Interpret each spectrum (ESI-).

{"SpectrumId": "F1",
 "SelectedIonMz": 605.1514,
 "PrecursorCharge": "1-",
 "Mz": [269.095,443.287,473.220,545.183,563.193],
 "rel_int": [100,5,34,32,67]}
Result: The ion is C28H29O15-. A better scan would help confirm this. Some main peaks are unassigned, so the spectrum may be mixed. Observed at 76.9 min. CE 35.

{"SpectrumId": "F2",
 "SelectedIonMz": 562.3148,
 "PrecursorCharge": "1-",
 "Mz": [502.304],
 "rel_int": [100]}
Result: Best ion formula, uncertain: C27H49NO9P-. Another ion of the same compound would help confirm this. Observed at 76.9 min. CE 35.

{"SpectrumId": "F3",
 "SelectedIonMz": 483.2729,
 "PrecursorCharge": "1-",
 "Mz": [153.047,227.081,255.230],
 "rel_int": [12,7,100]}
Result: Best ion formula, uncertain: C22H44O9P-. A better scan would help confirm this. Some main peaks are unassigned, so the spectrum may be mixed. Observed at 76.9 min. CE 35.

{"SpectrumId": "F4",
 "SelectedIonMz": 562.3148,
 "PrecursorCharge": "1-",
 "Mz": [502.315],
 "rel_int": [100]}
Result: Best ion formula, uncertain: C27H49NO9P-. Another ion of the same compound would help confirm this. Observed at 77.0 min. CE 35.

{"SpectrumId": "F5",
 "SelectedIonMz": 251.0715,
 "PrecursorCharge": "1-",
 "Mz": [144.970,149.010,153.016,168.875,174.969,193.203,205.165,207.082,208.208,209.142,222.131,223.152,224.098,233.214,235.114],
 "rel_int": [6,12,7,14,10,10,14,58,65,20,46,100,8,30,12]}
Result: Best ion formula, uncertain: C16H11O3-. Observed at 77.0 min. CE 35.

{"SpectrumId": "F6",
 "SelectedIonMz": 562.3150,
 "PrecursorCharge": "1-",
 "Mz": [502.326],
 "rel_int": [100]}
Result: Best ion formula, uncertain: C27H49NO9P-. Another ion of the same compound would help confirm this. Observed at 77.0 min. CE 35.

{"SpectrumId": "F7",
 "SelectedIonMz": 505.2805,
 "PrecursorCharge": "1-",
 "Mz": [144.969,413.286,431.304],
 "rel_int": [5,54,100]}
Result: The ion is C28H41O8-. A better scan would help confirm this. Some main peaks are unassigned, so the spectrum may be mixed. Observed at 77.2 min. CE 35.

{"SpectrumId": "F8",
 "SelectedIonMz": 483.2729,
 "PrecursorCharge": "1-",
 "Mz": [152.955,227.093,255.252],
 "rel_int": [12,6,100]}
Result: Best ion formula, uncertain: C22H44O9P-. Some main peaks are unassigned, so the spectrum may be mixed. Observed at 77.4 min. CE 35.

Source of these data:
Listed for the study as a whole: Petroselinum crispum, blank sample
MS platform: LTQ-FT (Thermo Fisher Scientific)
Sample: tissue: shoot; treatment: greenhouse grown, 34S labeled; cultivar: Paramount
Dataset: LC-MS analysis of parsley
